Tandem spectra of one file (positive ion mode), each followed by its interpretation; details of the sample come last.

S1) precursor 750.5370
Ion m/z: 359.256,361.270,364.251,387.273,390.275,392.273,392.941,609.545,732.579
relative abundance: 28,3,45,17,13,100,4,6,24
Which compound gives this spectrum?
Ion formula probably C43H77NO7P+. Eluted at 45.4 min.

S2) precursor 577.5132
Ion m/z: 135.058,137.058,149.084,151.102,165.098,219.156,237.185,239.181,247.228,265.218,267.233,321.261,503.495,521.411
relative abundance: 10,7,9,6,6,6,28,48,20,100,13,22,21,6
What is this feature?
Ion formula probably C37H69O4+. A better scan would help confirm this. Eluted at 45.7 min.

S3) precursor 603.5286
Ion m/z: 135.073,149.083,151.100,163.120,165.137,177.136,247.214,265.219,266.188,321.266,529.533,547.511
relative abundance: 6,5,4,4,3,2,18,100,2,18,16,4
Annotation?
Ion formula probably C39H71O4+. A better scan would help confirm this. Eluted at 45.8 min.

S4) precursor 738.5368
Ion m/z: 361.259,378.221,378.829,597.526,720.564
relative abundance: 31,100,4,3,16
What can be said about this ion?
The ion is C42H77NO7P+. A better scan would help confirm this. Eluted at 45.9 min.

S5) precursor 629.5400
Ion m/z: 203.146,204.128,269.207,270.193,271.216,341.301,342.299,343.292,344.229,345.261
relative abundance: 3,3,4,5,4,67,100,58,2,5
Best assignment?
Formula candidates: C36H73N2O6+, score 0.31. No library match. Eluted at 46.0 min.

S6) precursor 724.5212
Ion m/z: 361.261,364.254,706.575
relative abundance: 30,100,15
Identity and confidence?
Ion formula probably C41H75NO7P+. Eluted at 46.4 min.

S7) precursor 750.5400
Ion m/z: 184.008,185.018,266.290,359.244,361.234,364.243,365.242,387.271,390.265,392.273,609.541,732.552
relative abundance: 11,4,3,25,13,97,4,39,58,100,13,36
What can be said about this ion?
Ion formula probably C43H77NO7P+. Eluted at 46.5 min.

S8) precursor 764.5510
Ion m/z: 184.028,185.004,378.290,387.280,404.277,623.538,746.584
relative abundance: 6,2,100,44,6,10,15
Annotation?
Ion formula probably C44H79NO7P+. Eluted at 46.7 min.
Peak formulas, by exact mass: 404.277: C24H38NO4+; 623.538: C42H71O3+

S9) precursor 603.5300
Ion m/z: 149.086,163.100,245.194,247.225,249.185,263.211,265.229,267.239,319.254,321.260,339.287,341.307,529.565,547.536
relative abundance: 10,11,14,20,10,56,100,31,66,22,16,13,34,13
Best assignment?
Ion formula probably C39H71O4+. Eluted at 46.8 min.

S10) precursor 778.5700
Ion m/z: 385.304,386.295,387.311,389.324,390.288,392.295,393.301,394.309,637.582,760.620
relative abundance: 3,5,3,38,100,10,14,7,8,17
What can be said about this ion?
Ion formula probably C45H81NO7P+. A better scan would help confirm this. Eluted at 47.3 min.
Peak formulas, by exact mass: 393.301: C27H39NO+•; 394.309: C27H40NO+

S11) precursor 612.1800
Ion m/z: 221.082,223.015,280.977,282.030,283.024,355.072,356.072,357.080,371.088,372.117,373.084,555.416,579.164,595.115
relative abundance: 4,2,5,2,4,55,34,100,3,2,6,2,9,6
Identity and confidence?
Likely siloxane background ion. A better scan would help confirm this. Eluted at 47.4 min.

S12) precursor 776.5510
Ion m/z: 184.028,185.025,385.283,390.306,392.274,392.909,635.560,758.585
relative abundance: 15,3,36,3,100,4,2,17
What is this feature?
Ion formula probably C45H79NO7P+. Eluted at 47.4 min.

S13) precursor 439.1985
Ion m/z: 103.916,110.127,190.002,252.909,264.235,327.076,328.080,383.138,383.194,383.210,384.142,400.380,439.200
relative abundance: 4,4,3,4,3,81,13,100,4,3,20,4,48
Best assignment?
C26H32O4P+; most likely C26H31O4P as [M+H]+. No structure assigned. Eluted at 47.4 min.
Chance of each structure for C26H31O4P [M+H]+: bis(4-tert-butylphenyl) phenyl phosphate, CC(C)(C)c1ccc(OP(=O)(Oc2ccccc2)Oc2ccc(C(C)(C)C)cc2)cc1 0.30; bis(2-tert-butylphenyl) phenyl phosphate, CC(C)(C)c1ccccc1OP(=O)(Oc1ccccc1)Oc1ccccc1C(C)(C)C 0.12; (2,4-ditert-butylphenyl) diphenyl phosphate, CC(C)(C)c1ccc(OP(=O)(Oc2ccccc2)Oc2ccccc2)c(C(C)(C)C)c1 0.03; none of these 0.55
Peak formulas, by exact mass: 327.076: C18H16O4P+; 383.138: C22H24O4P+ (C4H8 lost); 439.200: C26H32O4P+ (precursor)

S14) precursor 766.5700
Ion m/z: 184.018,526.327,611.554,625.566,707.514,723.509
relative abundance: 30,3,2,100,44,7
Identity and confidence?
Ion formula probably C44H81NO7P+. A better scan would help confirm this. Eluted at 47.5 min.

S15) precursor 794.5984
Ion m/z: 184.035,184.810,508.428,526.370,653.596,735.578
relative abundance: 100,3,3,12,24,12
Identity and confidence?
Ion formula probably C46H85NO7P+. Likely class: Glycerophospholipids. Eluted at 47.7 min.
Peak formulas, by exact mass: 184.035: C4H11NO5P+; 653.596: C41H82O3P+

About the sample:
Organism or sample type: Homo sapiens
MS platform: LTQ Orbitrap Velos
Study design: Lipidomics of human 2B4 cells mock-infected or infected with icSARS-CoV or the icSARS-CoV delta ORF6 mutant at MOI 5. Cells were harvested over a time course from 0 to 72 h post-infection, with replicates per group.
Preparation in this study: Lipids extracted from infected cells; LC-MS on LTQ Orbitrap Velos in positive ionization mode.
Run details: method: lipidomics, positive ionization, LTQ Orbitrap Velos; time: 48 h post-infection; material: cells; strain: 2B4; dose: MOI 5; treatment: icSARS-CoV delta ORF6 mutant infection
Study: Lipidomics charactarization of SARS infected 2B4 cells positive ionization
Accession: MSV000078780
